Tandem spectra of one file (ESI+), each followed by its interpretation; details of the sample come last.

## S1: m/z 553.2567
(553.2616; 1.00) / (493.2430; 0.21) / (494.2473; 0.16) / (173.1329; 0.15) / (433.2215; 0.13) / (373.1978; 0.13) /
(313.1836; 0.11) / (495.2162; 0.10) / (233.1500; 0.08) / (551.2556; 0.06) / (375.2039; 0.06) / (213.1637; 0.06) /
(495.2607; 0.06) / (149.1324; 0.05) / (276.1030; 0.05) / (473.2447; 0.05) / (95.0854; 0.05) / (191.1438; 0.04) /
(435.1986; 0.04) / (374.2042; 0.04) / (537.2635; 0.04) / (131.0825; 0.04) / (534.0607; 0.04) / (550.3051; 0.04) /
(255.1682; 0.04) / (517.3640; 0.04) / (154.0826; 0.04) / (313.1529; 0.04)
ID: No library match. No formula scored well. Low-mass fragments fit 173.1329 C13H17+, 149.1324 C11H17+, 95.0854 C7H11+. Eluted at 5.2 min.

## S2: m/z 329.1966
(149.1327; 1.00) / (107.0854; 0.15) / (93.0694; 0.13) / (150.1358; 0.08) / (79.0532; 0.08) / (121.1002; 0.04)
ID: Likely formula C17H28O6 ([M+H]+, ion C17H29O6+). Class: Carboxylic acids and derivatives. Eluted at 5.2 min.
Peak formulas, by exact mass: 79.0532 C6H7+; 93.0694 C7H9+; 107.0854 C8H11+; 121.1002 C9H13+; 149.1327 C11H17+

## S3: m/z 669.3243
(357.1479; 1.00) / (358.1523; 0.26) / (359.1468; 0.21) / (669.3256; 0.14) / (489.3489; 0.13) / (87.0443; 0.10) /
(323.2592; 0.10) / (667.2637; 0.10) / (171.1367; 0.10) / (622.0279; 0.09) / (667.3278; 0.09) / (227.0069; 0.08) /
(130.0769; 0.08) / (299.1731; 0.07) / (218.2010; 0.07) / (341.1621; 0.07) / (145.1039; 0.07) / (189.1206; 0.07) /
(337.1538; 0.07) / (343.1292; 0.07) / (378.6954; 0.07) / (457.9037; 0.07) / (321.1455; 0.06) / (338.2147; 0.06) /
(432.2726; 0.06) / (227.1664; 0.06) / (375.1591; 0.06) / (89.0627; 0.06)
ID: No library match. No formula scored well. Low-mass fragments fit 87.0443 C4H7O2+. Eluted at 5.2 min.

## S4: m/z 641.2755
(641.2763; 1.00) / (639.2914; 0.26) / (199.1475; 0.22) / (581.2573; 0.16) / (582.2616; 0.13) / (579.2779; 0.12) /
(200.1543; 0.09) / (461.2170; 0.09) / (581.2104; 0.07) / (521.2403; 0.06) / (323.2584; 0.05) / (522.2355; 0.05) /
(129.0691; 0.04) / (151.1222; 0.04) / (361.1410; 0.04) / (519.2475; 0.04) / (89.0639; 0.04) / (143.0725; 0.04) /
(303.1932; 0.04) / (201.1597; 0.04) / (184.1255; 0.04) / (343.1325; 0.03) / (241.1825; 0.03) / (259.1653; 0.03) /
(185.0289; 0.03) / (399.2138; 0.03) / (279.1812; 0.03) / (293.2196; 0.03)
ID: Tentative composition C29H46NaO14+. This scan alone may not settle the call. Eluted at 5.2 min.
Peak formulas, by exact mass: 129.0691 C10H9+; 185.0289 C4H9O8+; 199.1475 C15H19+; 259.1653 C15H24NaO2+; 279.1812 C13H27O6+; 323.2584 C20H35O3+; 343.1325 C23H19O3+; 399.2138 C22H32NaO5+; 521.2403 C27H37O10+; 579.2779 C28H44NaO11+; 582.2616 C27H43NaO12+•; 641.2763 precursor

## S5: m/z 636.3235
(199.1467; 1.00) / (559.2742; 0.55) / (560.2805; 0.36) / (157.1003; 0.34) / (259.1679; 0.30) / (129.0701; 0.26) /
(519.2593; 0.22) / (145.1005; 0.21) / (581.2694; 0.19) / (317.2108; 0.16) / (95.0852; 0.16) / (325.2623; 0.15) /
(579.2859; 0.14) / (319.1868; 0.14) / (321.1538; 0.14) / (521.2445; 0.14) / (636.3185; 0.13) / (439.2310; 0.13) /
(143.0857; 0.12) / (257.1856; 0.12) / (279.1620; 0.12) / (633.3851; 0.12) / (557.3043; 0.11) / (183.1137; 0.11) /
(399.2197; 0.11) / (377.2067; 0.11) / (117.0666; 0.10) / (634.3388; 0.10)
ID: Tentative composition C29H50NO14+. Another ion of the same compound would help confirm this. Eluted at 5.3 min.
Peak formulas, by exact mass: 95.0852 C7H11+; 129.0701 C10H9+; 143.0857 C11H11+; 145.1005 C11H13+; 157.1003 C12H13+; 199.1467 C15H19+; 259.1679 C17H23O2+; 279.1620 C19H21NO+•; 317.2108 C20H29O3+; 321.1538 C14H25O8+; 399.2197 C17H35O10+; 439.2310 C23H35O8+; 519.2593 C28H39O9+; 521.2445 C23H39NO12+•; 559.2742 C27H43O12+; 560.2805 C27H44O12+•; 579.2859 C26H45NO13+•; 581.2694 C25H43NO14+•; 636.3185 precursor

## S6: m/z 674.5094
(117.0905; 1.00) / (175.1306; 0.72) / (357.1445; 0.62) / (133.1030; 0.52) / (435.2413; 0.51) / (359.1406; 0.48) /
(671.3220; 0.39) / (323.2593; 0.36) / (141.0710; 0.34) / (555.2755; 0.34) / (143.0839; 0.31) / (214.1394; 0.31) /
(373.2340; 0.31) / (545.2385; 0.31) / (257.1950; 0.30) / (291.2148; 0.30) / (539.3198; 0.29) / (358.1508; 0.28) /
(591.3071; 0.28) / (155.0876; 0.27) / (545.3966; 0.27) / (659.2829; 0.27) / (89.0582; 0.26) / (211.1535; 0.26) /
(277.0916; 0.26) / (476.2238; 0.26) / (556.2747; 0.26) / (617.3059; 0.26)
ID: Tentative composition C33H72NO12+. This scan alone may not settle the call. Some main peaks are unassigned, so the spectrum may be mixed. Eluted at 5.3 min.

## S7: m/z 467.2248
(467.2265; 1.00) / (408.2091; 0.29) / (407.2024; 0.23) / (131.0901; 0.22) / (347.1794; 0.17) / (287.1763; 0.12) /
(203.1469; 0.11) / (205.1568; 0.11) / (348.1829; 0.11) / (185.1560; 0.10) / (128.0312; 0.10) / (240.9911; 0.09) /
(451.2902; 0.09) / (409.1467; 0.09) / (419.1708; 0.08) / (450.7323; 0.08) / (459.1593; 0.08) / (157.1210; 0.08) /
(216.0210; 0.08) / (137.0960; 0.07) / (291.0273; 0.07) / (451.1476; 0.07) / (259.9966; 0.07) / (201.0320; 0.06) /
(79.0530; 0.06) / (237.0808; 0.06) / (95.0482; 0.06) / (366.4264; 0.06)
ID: Tentative composition C22H36NaO9+. Eluted at 5.3 min.

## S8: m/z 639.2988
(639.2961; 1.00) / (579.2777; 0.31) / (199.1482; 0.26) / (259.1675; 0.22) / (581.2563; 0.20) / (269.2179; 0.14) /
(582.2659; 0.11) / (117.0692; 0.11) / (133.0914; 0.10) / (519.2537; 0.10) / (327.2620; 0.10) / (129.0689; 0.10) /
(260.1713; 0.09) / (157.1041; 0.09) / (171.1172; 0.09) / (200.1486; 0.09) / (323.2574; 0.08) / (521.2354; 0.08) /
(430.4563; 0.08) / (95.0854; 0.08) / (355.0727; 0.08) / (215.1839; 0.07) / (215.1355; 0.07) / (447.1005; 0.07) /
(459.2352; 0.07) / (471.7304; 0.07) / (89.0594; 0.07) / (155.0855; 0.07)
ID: Tentative composition C30H48NaO13+. This scan alone may not settle the call. Eluted at 5.3 min.
Peak formulas, by exact mass: 89.0594 C4H9O2+; 95.0854 C7H11+; 117.0692 C9H9+; 129.0689 C10H9+; 155.0855 C12H11+; 171.1172 C13H15+; 199.1482 C15H19+; 323.2574 C20H35O3+; 459.2352 C24H36NaO7+; 519.2537 C26H40NaO9+; 639.2961 precursor

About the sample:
Organism or sample type: Homo sapiens
Acquired on: maXis impact HD
Sample: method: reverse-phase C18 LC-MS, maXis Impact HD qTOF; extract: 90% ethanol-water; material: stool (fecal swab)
Study: American Gut Phase 1 - Metabolomics
